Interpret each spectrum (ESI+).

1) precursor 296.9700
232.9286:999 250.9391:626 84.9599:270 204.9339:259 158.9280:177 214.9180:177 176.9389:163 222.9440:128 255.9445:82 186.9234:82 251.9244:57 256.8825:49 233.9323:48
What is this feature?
Likely inorganic or metal-containing ion. (p = 0.80). Observed at 0.2 min.

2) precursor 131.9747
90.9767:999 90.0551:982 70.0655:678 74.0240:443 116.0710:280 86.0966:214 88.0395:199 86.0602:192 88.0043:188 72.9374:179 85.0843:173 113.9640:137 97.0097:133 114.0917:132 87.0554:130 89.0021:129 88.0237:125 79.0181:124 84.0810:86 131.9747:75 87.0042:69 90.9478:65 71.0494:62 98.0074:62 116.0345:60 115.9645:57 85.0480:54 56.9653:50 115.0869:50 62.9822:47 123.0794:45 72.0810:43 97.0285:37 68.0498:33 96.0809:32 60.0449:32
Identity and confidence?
Neutral losses: H2O to 113.9640. No confident formula. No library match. Observed at 0.2 min.

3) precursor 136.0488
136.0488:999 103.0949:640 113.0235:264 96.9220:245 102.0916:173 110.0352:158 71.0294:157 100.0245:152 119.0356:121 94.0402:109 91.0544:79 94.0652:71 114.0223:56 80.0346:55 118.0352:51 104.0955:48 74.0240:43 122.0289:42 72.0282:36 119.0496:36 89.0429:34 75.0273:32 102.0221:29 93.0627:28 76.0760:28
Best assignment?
By mass alone: 94.0402 C4H4N3+, 74.0240 C2H4NO2+. No confident formula. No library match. Observed at 0.3 min.

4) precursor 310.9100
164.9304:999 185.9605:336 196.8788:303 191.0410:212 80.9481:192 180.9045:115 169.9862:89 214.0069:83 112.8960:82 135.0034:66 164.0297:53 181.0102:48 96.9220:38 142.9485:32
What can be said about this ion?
Likely inorganic or metal-containing ion. (p = 0.80). Observed at 0.3 min.

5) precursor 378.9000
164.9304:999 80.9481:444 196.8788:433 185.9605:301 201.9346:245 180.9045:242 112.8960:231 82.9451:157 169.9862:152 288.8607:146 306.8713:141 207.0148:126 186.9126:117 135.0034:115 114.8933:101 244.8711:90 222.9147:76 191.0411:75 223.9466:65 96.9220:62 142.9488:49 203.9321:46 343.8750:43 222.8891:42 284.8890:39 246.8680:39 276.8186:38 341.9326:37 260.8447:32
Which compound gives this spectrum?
Likely inorganic or metal-containing ion. (p = 0.80). Observed at 0.3 min.

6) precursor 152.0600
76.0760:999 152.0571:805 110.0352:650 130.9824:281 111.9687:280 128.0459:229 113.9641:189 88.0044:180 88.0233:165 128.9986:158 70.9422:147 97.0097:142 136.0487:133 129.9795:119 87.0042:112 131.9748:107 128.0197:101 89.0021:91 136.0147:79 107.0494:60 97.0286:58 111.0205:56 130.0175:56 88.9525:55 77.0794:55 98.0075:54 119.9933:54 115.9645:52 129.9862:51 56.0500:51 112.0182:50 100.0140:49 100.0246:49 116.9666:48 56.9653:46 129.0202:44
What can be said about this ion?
By mass alone: 107.0494 C7H7O+, 97.0286 C5H5O2+, 76.0760 C3H10NO+, 56.0500 C3H6N+. No confident formula. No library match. Observed at 0.5 min.

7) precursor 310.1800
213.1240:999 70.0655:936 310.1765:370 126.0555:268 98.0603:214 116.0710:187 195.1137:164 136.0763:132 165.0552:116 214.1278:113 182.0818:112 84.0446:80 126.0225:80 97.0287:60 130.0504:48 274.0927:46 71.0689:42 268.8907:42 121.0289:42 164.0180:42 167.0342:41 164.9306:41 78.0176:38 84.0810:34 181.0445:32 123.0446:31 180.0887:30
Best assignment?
By mass alone: 136.0763 C8H10NO+, 126.0555 C6H8NO2+, 116.0710 C5H10NO2+, 98.0603 C5H8NO+, 97.0287 C5H5O2+, 84.0446 C4H6NO+, 70.0655 C4H8N+. No confident formula. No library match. Observed at 0.5 min.

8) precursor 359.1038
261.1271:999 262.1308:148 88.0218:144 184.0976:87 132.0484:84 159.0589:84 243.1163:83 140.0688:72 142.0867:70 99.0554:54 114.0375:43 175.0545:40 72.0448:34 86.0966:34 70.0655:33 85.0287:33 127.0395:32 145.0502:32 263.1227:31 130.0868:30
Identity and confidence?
[M+H]+ of C11H23N2O7PS, probably Phosphopantetheine, CC(C)(COP(=O)(O)O)C(O)C(=O)NCCC(=O)NCCS. (p = 0.78). Observed at 0.6 min.
Annotated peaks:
  88.0218 C3H6NS+
  99.0554 C4H7N2O+
  114.0375 C5H8NS+
  132.0484 C5H10NOS+ from *CCC(=O)NCCS
  142.0867 C7H12NO2+
  159.0589 C6H11N2OS+
  184.0976 C9H14NO3+
  261.1271 C11H21N2O3S+ from *CC(C)(C)C(O)C(=O)NCCC(=O)NCCS
Structure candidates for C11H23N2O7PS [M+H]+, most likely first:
  0.78 Phosphopantetheine, CC(C)(COP(=O)(O)O)C(O)C(=O)NCCC(=O)NCCS
  0.22 not listed

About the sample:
Sample origin: Mus musculus
Mass spectrometer: Q Exactive
Study design: Mice were raised for 10 weeks under normal oxygen or intermittent hypoxia.
Material: aorta
Title: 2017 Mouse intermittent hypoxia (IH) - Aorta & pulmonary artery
